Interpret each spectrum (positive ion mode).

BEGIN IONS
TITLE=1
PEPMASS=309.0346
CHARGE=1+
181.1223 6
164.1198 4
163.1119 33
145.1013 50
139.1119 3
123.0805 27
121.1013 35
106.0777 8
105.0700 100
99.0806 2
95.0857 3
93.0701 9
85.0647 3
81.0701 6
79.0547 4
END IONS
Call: Low-mass fragments fit 105.0700 C8H9+, 93.0701 C7H9+, 81.0701 C6H9+. Tentative formulas, best first: C12H14BrN4O+ 0.49; C15H14ClO3S+ 0.12. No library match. Observed at 730 s.

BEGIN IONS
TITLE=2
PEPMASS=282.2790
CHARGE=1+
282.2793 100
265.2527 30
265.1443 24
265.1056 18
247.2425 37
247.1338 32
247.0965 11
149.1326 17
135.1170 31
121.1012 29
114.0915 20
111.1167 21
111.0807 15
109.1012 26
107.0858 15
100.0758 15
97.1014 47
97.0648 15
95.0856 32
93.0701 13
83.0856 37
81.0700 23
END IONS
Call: A weak lead: FA 18:1 amide, C18H35NO, [M+H]+. Observed at 900 s.
Fragment ions: 282.2793: C18H36NO+ precursor; 265.2527: C18H33O+ loss of NH3; 247.2425: C18H31+ loss of H2O + NH3; 149.1326: C11H17+; 135.1170: C10H15+; 114.0915: C6H12NO+; 111.1167: C8H15+; 111.0807: C7H11O+; 109.1012: C8H13+; 107.0858: C8H11+; 100.0758: C5H10NO+; 97.1014: C7H13+; 97.0648: C6H9O+; 95.0856: C7H11+; 93.0701: C7H9+; 83.0856: C6H11+; 81.0700: C6H9+

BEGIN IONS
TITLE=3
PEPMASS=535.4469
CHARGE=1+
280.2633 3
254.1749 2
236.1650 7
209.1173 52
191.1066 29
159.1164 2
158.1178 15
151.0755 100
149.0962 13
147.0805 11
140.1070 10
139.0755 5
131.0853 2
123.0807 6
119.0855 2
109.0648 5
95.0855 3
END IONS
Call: Tentative formulas, best first: C32H59N2O4+ 0.86. If C32H59N2O4+: fragments: 236.1650 C14H22NO2+, 209.1173 C12H17O3+, 191.1066 C12H15O2+, 158.1178 C8H16NO2+, 151.0755 C9H11O2+, 149.0962 C10H13O+, 147.0805 C10H11O+, 140.1070 C8H14NO+, 139.0755 C8H11O2+, 109.0648 C7H9O+. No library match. Observed at 684 s.

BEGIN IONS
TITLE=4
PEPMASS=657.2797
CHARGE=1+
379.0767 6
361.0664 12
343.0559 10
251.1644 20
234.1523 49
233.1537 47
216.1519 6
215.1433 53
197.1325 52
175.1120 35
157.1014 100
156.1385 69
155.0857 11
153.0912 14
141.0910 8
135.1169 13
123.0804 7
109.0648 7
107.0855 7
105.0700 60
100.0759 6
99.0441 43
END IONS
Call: Low-mass fragments fit 157.1014 C12H13+, 156.1385 C9H18NO+, 155.0857 C12H11+, 153.0912 C9H13O2+, 141.0910 C8H13O2+, 135.1169 C10H15+, 109.0648 C7H9O+, 107.0855 C8H11+, 105.0700 C8H9+, 100.0759 C5H10NO+, 99.0441 C5H7O2+. Formula: undetermined. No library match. Observed at 671 s.

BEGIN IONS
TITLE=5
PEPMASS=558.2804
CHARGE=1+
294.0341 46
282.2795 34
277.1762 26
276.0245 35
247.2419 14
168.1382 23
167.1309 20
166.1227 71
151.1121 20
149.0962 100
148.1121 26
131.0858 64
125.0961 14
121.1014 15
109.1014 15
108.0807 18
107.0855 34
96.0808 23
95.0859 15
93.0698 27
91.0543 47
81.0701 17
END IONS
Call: Low-mass fragments fit 168.1382 C10H18NO+, 166.1227 C10H16NO+, 151.1121 C10H15O+, 149.0962 C10H13O+, 148.1121 C10H14N+, 131.0858 C10H11+, 125.0961 C8H13O+, 109.1014 C8H13+, 108.0807 C7H10N+, 107.0855 C8H11+, 96.0808 C6H10N+, 95.0859 C7H11+, 93.0698 C7H9+, 91.0543 C7H7+, 81.0701 C6H9+. Often a marker: 91.0543 (benzyl or tropylium); isomers are possible. Formula: undetermined. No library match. Observed at 718 s.

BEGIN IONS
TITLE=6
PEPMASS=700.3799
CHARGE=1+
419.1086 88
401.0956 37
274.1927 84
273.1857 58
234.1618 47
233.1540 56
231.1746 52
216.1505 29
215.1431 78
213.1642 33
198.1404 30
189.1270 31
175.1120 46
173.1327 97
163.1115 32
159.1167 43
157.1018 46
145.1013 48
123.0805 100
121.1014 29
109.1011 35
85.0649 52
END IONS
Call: Low-mass fragments fit 173.1327 C13H17+, 163.1115 C11H15O+, 159.1167 C12H15+, 145.1013 C11H13+, 109.1011 C8H13+, 85.0649 C5H9O+. Tentative formulas, best first: C33H60NNaO11P+ 0.09. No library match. Observed at 723 s.

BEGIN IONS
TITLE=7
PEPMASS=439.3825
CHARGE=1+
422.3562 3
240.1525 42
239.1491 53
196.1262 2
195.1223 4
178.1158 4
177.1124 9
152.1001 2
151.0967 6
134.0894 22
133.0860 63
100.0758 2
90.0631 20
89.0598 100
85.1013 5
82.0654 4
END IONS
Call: Tentatively 2-[2-[2-[2-(2-tridecoxyethoxy)ethoxy]ethoxy]ethoxy]ethanol, CCCCCCCCCCCCCOCCOCCOCCOCCOCCO or a related isomer (C23H48O6, [M+NH4]+). Class: Organooxygen compounds. The selected precursor is its M+1 isotope peak. Observed at 668 s.

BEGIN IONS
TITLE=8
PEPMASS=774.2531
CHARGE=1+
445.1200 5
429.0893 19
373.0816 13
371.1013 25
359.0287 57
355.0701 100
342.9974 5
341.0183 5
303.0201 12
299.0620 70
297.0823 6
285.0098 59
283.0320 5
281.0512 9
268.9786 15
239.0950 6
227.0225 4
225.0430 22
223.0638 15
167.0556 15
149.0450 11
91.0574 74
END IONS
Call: Reads as siloxane background ion. Observed at 716 s.

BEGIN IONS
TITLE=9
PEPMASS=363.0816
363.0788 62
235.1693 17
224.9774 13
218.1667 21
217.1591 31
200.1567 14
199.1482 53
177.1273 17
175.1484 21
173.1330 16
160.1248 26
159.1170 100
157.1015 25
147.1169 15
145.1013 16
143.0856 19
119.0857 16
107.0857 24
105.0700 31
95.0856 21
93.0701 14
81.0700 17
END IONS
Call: Low-mass fragments fit 159.1170 C12H15+, 157.1015 C12H13+, 147.1169 C11H15+, 145.1013 C11H13+, 143.0856 C11H11+, 119.0857 C9H11+, 107.0857 C8H11+, 105.0700 C8H9+, 95.0856 C7H11+, 93.0701 C7H9+, 81.0700 C6H9+. Formula: undetermined. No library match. Observed at 685 s.

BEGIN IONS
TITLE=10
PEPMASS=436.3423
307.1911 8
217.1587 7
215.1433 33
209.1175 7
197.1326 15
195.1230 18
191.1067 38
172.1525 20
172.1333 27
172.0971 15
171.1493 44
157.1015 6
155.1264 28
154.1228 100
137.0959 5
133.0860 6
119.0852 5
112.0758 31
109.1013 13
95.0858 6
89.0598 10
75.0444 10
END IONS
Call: Ion formula probably C26H46NO4+. Observed at 683 s.
Fragment ions: 307.1911: C18H27O4+; 217.1587: C15H21O+; 215.1433: C15H19O+; 209.1175: C12H17O3+; 197.1326: C15H17+; 191.1067: C12H15O2+; 172.1333: C9H18NO2+; 172.0971: C8H14NO3+; 157.1015: C12H13+; 154.1228: C9H16NO+; 137.0959: C9H13O+; 119.0852: C9H11+; 112.0758: C6H10NO+; 109.1013: C8H13+; 95.0858: C7H11+; 75.0444: C3H7O2+
Candidates for C26H42O4 [M+NH4]+, with the chance of each: Maxacalcitol, C=C1C(=CC=C2CCCC3(C)C2CCC3C(C)OCCC(C)(C)O)CC(O)CC1O (9%); C=C1C(=CC=C2CCCC3(C)C2CCC3C(C)COCC(C)(C)O)CC(O)CC1O (3%); something else (88%)

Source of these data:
Source given for the study: environmental samples
Mass spectrometer: Q Exactive
Preparation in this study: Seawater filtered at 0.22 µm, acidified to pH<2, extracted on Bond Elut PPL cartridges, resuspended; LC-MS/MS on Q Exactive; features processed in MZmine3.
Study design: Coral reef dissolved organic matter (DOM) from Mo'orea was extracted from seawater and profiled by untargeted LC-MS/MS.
Setting: coral reef, Mo'orea
Material: seawater DOM (PPL extract)
Method: Q Exactive LC-MS/MS, PPL extract
Dataset: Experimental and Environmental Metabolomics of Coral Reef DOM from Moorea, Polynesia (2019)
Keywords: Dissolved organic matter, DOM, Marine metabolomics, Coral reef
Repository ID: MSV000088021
